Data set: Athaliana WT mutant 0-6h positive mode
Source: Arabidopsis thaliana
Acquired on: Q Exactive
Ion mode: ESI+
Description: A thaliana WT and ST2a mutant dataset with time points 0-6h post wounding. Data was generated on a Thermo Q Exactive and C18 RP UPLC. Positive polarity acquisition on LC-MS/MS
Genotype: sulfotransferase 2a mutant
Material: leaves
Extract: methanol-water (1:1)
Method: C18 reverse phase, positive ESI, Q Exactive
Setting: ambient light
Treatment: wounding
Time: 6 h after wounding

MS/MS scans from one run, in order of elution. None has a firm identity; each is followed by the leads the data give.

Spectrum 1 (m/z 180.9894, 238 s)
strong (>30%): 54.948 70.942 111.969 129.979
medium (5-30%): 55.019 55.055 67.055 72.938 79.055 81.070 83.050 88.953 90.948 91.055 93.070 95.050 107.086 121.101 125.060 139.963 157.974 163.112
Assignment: Fragments with one fitting formula: 55.019 C3H3O+. No confident formula. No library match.

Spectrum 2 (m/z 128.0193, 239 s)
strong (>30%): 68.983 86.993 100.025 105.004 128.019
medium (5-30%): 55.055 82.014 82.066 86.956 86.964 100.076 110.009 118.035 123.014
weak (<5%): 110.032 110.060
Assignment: Probably not a sample metabolite as such: magnesium adduct ion, MgC3H6NO3+. Confidence 0.73.

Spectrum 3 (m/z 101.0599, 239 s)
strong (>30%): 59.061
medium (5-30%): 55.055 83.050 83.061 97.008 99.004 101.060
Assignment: Tentative composition C5H9O2+. The call may need more than this one scan. Much of the strong signal is not assigned to this ion.

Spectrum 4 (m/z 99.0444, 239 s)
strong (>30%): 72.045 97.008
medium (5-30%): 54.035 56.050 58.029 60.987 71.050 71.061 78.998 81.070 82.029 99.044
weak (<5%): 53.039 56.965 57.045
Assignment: Mass differences fit CO to 71.050. Fragments with one fitting formula: 71.050 C4H7O+, 58.029 C2H4NO+, 54.035 C3H4N+. No confident formula. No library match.

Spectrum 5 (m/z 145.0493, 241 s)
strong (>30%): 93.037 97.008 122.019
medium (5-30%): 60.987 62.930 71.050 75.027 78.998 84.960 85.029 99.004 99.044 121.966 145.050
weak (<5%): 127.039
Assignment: Composition C6H9O4+; not identified further. Much of the strong signal is not assigned to this ion.

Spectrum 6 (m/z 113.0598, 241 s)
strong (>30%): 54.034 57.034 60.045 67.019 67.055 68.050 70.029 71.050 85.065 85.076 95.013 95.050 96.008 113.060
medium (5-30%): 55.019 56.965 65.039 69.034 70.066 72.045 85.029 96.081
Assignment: Mass differences fit H2O to 95.050, CO to 85.065, C2H2O to 71.050, CH2O2 to 67.055. Fragments with one fitting formula: 95.050 C6H7O+, 85.065 C5H9O+, 85.029 C4H5O2+, 72.045 C3H6NO+, 71.050 C4H7O+, 70.029 C3H4NO+, 69.034 C4H5O+, 68.050 C4H6N+, 67.055 C5H7+, 67.019 C4H3O+, 65.039 C5H5+, 57.034 C3H5O+, 55.019 C3H3O+, 54.034 C3H4N+. No confident formula. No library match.

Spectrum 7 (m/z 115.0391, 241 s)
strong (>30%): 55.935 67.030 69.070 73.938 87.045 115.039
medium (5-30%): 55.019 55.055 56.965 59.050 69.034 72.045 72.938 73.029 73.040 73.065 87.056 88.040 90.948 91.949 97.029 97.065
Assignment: Likely formula C5H6O3 ([M+H]+, ion C5H7O3+). Much of the strong signal is not assigned to this ion.

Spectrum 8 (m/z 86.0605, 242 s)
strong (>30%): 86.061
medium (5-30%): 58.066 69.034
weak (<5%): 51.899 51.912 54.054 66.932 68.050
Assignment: Likely formula C4H7NO ([M+H]+, ion C4H8NO+). Confidence 0.82.
Possible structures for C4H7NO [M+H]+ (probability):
Methacrylamide, C=C(C)C(N)=O, p=11%
3-aminobut-3-en-2-one, C=C(N)C(C)=O, p=3%
other, p=86%
Assigned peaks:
58.066 C3H8N+ (loss of CO)
68.050 C4H6N+ (loss of H2O)
69.034 C4H5O+ (loss of NH3)
86.061 C4H8NO+ precursor

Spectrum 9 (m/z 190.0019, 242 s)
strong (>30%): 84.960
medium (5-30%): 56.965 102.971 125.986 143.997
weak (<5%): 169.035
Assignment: Reads as inorganic or metal-containing ion. Confidence 0.80.

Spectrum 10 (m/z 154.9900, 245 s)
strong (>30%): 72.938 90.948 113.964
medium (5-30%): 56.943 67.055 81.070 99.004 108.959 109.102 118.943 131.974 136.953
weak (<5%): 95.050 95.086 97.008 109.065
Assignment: Probably not a sample metabolite as such: iron adduct ion, FeC4H7N2O+. Confidence 0.97.

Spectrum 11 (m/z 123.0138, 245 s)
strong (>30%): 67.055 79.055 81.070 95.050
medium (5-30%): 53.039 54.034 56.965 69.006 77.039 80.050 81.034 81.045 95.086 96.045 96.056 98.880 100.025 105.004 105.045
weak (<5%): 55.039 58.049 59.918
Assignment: Fragments with one fitting formula: 77.039 C6H5+. No confident formula. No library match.

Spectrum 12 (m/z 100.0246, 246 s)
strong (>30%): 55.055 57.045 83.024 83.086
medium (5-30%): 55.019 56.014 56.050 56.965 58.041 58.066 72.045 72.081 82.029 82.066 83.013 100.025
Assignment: No confident formula. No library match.

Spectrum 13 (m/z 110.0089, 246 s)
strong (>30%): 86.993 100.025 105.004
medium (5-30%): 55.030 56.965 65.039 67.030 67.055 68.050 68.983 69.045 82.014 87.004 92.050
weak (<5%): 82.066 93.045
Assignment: Probably not a sample metabolite as such: magnesium adduct ion, MgC3H4NO2+. Confidence 0.96.

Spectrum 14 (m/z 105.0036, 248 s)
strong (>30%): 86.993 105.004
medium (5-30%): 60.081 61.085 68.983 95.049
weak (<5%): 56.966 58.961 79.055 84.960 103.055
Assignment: Mass differences fit H2O to 86.993, 2 H2O to 68.983. No confident formula. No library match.

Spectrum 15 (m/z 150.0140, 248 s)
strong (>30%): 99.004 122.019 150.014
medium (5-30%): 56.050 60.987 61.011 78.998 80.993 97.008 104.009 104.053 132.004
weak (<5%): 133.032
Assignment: Mass differences fit H2O to 132.004, CO to 122.019. No confident formula. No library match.

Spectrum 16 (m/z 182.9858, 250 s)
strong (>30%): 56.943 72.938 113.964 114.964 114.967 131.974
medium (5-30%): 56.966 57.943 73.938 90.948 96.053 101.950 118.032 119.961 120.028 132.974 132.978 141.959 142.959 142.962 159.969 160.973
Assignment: Reads as inorganic or metal-containing ion. Confidence 0.80.

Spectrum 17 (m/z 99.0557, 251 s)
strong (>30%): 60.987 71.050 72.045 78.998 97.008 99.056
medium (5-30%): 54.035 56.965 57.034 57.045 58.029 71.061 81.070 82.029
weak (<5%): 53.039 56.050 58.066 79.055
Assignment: Likely formula C4H6N2O ([M+H]+, ion C4H7N2O+).

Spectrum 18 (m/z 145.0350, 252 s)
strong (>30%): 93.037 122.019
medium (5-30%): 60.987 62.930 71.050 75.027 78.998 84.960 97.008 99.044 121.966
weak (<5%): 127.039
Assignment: No confident formula. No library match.

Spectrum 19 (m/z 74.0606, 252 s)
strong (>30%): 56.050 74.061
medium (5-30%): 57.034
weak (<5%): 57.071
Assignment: Tentative composition C3H8NO+. Confidence 0.89.
Possible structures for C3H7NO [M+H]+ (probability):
2-aminoprop-2-en-1-ol, C=C(N)CO, p=15%
N-Methylacetamide, CNC(C)=O, p=11%
Propanamide, CCC(N)=O, p=9%
3-aminoprop-2-en-1-ol, NC=CCO, p=8%
Aminoacetone, CC(=O)CN, p=7%
other, p=50%
Assigned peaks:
56.050 C3H6N+ (loss of H2O)
57.034 C3H5O+ (loss of NH3)
74.061 C3H8NO+ precursor

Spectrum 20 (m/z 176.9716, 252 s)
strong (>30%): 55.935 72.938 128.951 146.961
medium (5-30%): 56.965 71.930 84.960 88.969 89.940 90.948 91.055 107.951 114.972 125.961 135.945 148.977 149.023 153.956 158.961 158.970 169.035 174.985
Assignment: Reads as inorganic or metal-containing ion. Confidence 0.80.

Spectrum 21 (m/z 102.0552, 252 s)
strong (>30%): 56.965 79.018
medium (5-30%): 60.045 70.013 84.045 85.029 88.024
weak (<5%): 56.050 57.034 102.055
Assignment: Tentative composition C4H8NO2+. Much of the strong signal is not assigned to this ion.

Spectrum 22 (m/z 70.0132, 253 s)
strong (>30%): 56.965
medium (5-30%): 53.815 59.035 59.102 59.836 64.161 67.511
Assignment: Reads as inorganic or metal-containing ion. A better scan would help confirm this. Confidence 0.78.
